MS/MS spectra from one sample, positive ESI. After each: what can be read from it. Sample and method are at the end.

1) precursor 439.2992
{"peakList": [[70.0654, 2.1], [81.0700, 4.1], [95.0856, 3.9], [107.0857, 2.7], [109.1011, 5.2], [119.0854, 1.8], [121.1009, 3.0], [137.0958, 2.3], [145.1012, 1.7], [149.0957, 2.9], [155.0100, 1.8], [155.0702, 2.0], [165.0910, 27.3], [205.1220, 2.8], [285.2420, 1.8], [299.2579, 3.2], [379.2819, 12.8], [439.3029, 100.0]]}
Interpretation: By mass alone: 155.0702 C8H11O3+, 149.0957 C10H13O+, 145.1012 C11H13+, 137.0958 C9H13O+, 119.0854 C9H11+, 109.1011 C8H13+, 107.0857 C8H11+, 95.0856 C7H11+, 81.0700 C6H9+, 70.0654 C4H8N+. Formula: undetermined. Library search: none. Elutes at 5.8 min.

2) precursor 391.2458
{"peakList": [[81.0700, 14.1, "C6H9+"], [95.0856, 14.5, "C7H11+"], [105.0700, 12.6, "C8H9+"], [107.0856, 16.1, "C8H11+"], [145.1012, 73.4, "C11H13+"], [147.1168, 15.3, "C11H15+"], [149.0234, 18.6, "C8H5O3+"], [149.1326, 21.3, "C11H17+"], [159.1168, 14.0, "C12H15+"], [199.1481, 19.4, "C15H19+"], [201.1638, 15.4, "C15H21+"], [213.1638, 14.1, "C16H21+"], [215.1796, 13.9, "C16H23+"], [309.2576, 100.0], [337.2527, 24.2], [355.2632, 67.4], [373.2738, 30.5], [391.2452, 60.8, "precursor"]]}
Interpretation: C21H36NaO5+; most likely C21H36O5 as [M+Na]+. No structure assigned. (p = 0.78). Elutes at 5.8 min.

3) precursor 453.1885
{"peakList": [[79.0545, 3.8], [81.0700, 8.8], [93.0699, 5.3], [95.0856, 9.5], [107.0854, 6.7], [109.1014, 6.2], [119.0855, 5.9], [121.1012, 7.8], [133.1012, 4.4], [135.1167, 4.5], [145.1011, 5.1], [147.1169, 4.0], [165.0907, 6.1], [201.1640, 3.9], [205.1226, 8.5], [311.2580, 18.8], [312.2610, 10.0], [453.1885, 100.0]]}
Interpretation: By mass alone: 147.1169 C11H15+, 145.1011 C11H13+, 133.1012 C10H13+, 119.0855 C9H11+, 109.1014 C8H13+, 107.0854 C8H11+, 95.0856 C7H11+, 93.0699 C7H9+, 81.0700 C6H9+, 79.0545 C6H7+. Formula: undetermined. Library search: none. Elutes at 5.7 min.

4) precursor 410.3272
{"peakList": [[136.0757, 5.2, "C8H10NO+"], [149.0960, 1.3, "C10H13O+"], [153.0777, 1.6], [167.0942, 22.2, "C9H13NO2+•"], [175.1108, 1.9, "C12H15O+"], [176.1147, 1.1], [180.1016, 4.1, "C10H14NO2+"], [181.1097, 1.5], [189.1271, 2.1, "C13H17O+"], [190.1307, 1.2], [194.1181, 3.3, "C11H16NO2+"], [222.1486, 1.5, "C13H20NO2+"], [318.2792, 15.9, "C21H36NO+"], [332.2957, 1.5, "C22H38NO+"], [346.2389, 1.9], [349.2979, 1.2], [350.3066, 3.4, "C22H40NO2+"], [410.3260, 100.0, "precursor"]]}
Interpretation: Best ion formula, uncertain: C24H44NO4+. A better scan would help confirm this. (p = 0.84). Elutes at 5.2 min.

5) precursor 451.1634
{"peakList": [[86.0602, 100.0, "C4H8NO+"], [176.0342, 6.7, "C9H6NO3+"], [260.0475, 8.3, "C14H11ClNO2+"], [288.0423, 6.5, "C15H11ClNO3+"], [334.0843, 17.8, "C17H17ClNO4+"], [419.1369, 21.8, "C21H24ClN2O5+"]]}
Interpretation: C22H28ClN2O6+; most likely C22H27ClN2O6 as [M+H]+. No structure assigned. (p = 0.99). Elutes at 5.4 min.
Chance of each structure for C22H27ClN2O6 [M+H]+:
  0.22 CCOC(=O)C1=C(COCCNC(C)=O)N=C(C)C(C(=O)OC)C1c1ccccc1Cl (in silico)
  0.78 none of these

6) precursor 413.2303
{"peakList": [[81.0701, 7.0, "C6H9+"], [83.0858, 6.1, "C6H11+"], [84.0809, 6.6], [95.0857, 5.7, "C7H11+"], [97.1012, 7.2, "C7H13+"], [98.9842, 65.7, "H4O4P+"], [104.0701, 4.4], [109.1008, 5.2, "C8H13+"], [111.1162, 4.1, "C8H15+"], [121.1008, 5.1], [155.0105, 100.0, "C3H8O5P+"], [173.0210, 11.7, "C3H10O6P+"], [229.0471, 13.0, "C6H14O7P+"], [380.3145, 4.1]]}
Interpretation: Tentatively the lipid LPG O-12:1 (C18H37O8P, [M+H]+). (p = 0.79). Elutes at 5.2 min.

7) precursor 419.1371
{"peakList": [[86.0602, 100.0, "C4H8NO+"], [130.0651, 24.5, "C9H8N+"], [131.0686, 5.0], [166.0500, 6.4, "C8H8NO3+"], [176.0342, 37.8, "C9H6NO3+"], [181.0885, 7.0], [209.0836, 6.0, "C11H14ClN2+"], [214.0419, 5.8, "C13H9ClN+"], [229.1335, 4.7, "C14H17N2O+"], [243.0445, 6.0], [244.0529, 4.3, "C14H11ClNO+"], [270.0323, 4.8, "C15H9ClNO2+"], [288.0423, 30.5, "C15H11ClNO3+"], [289.1548, 10.1, "C16H21N2O3+"], [290.1582, 5.2], [316.0735, 20.7, "C17H15ClNO3+"], [334.0843, 14.7, "C17H17ClNO4+"], [419.1368, 33.9, "precursor"]]}
Interpretation: C21H24ClN2O5+; most likely C21H23ClN2O5 as [M+H]+. No structure assigned. (p = 0.71). Elutes at 5.4 min.

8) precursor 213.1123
{"peakList": [[73.0651, 73.4, "C4H9O+"], [81.0336, 16.5, "C5H5O+"], [93.0698, 4.1, "C7H9+"], [95.0491, 9.0, "C6H7O+"], [97.0648, 16.0, "C6H9O+"], [109.0284, 26.9, "C6H5O2+"], [111.0441, 7.9, "C6H7O2+"], [113.0596, 6.3, "C6H9O2+"], [124.0518, 18.0, "C7H8O2+•"], [125.0598, 10.3, "C7H9O2+"], [139.0389, 69.0, "C7H7O3+"], [140.0470, 8.3], [141.0546, 100.0, "C7H9O3+"], [148.9686, 9.0], [172.1694, 9.5], [213.1121, 80.6, "precursor"]]}
Interpretation: C11H17O4+; most likely C11H16O4 as [M+H]+. No structure assigned. (p = 0.83). Elutes at 5.4 min.

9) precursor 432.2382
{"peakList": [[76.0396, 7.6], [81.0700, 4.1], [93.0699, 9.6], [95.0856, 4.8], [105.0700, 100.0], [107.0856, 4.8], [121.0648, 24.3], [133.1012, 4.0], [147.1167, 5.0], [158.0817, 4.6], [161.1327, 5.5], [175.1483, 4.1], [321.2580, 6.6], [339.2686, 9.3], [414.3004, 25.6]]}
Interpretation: Formula candidates: C24H34NO6+ (score 0.53, explains 82%). Under C24H34NO6+: fragment formulas: 175.1483 C13H19+, 161.1327 C12H17+, 158.0817 C7H12NO3+, 147.1167 C11H15+, 133.1012 C10H13+, 121.0648 C8H9O+, 107.0856 C8H11+, 105.0700 C8H9+, 95.0856 C7H11+, 93.0699 C7H9+, 81.0700 C6H9+. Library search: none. Elutes at 5.1 min.

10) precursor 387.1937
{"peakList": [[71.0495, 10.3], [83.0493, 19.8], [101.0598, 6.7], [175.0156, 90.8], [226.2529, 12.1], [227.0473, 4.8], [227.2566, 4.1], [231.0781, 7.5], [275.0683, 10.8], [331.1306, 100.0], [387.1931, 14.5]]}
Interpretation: Best ion formula, uncertain: C21H27N2O5+. Elutes at 5.7 min.

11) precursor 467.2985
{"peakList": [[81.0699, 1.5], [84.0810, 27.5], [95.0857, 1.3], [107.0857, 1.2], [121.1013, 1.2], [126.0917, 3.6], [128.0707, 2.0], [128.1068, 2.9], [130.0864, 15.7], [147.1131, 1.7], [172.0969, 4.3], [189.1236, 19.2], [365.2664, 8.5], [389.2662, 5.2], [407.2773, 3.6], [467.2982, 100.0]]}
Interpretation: Precursor loses C2H4O2 to 407.2773. By mass alone: 172.0969 C8H14NO3+, 147.1131 C6H15N2O2+, 130.0864 C6H12NO2+, 128.1068 C7H14NO+, 128.0707 C6H10NO2+, 126.0917 C7H12NO+, 84.0810 C5H10N+, 81.0699 C6H9+. Possible markers: 84.0810 (lysine or pipecolate immonium). Formula candidates: C22H39N6O5+ (score 0.18, explains 100%). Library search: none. Elutes at 5.1 min.

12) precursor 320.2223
{"peakList": [[72.0811, 64.4, "C4H10N+"], [98.0601, 5.5, "C5H8NO+"], [123.0441, 16.3, "C7H7O2+"], [320.2222, 100.0, "precursor"]]}
Interpretation: Tentatively 9-(3,4-dihydroxyphenyl)-1-pyrrolidin-1-ylnonan-1-one, O=C(CCCCCCCCc1ccc(O)c(O)c1)N1CCCC1 or a related isomer (C19H29NO3, [M+H]+). Class: Phenols. (p = 0.52). Elutes at 5.2 min.
Chance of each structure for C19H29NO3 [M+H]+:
  0.33 9-(3,4-dihydroxyphenyl)-1-pyrrolidin-1-ylnonan-1-one, O=C(CCCCCCCCc1ccc(O)c(O)c1)N1CCCC1
  0.67 none of these

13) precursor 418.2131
{"peakList": [[130.0653, 100.0, "C9H8N+"], [229.1337, 19.2, "C14H17N2O+"], [289.1550, 55.5, "C16H21N2O3+"], [301.1550, 15.6, "C17H21N2O3+"], [418.2122, 8.0, "precursor"]]}
Interpretation: C25H28N3O3+; most likely C25H27N3O3 as [M+H]+. No structure assigned. (p = 0.87). Elutes at 5.3 min.

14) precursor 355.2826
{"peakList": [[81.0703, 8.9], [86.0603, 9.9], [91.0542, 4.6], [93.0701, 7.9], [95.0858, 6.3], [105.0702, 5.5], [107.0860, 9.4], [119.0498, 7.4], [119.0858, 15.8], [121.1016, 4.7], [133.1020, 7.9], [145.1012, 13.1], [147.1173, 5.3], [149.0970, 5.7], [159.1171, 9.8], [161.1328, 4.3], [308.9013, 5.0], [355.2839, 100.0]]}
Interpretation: By mass alone: 147.1173 C11H15+, 145.1012 C11H13+, 119.0858 C9H11+, 107.0860 C8H11+, 105.0702 C8H9+, 95.0858 C7H11+, 93.0701 C7H9+, 91.0542 C7H7+, 86.0603 C4H8NO+, 81.0703 C6H9+. Possible markers: 91.0542 (benzyl or tropylium). Formula: undetermined. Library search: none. Elutes at 5.6 min.

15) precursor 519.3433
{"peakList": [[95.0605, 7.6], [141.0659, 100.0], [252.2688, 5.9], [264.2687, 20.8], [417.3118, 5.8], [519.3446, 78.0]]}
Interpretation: Formula candidates: C29H47N2O6+ (score 0.72, explains 94%). Under C29H47N2O6+: main product ions: 417.3118 C25H41N2O3+, 264.2687 C18H34N+, 252.2688 C17H34N+, 141.0659 C6H9N2O2+, 95.0605 C5H7N2+. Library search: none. Elutes at 5.7 min.

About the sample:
Listed for the study as a whole: Homo sapiens, Solanum lycopersicum
Acquired on: Q Exactive
Group: mixture percent fecal 1_fecal 2_tomato_serum: 50_50_0_0
Material: mixture of extracts
Method: C18-polar chromatography, positive mode, Q Exactive
Extract: 70/30 methanol/water, SPE
Dataset: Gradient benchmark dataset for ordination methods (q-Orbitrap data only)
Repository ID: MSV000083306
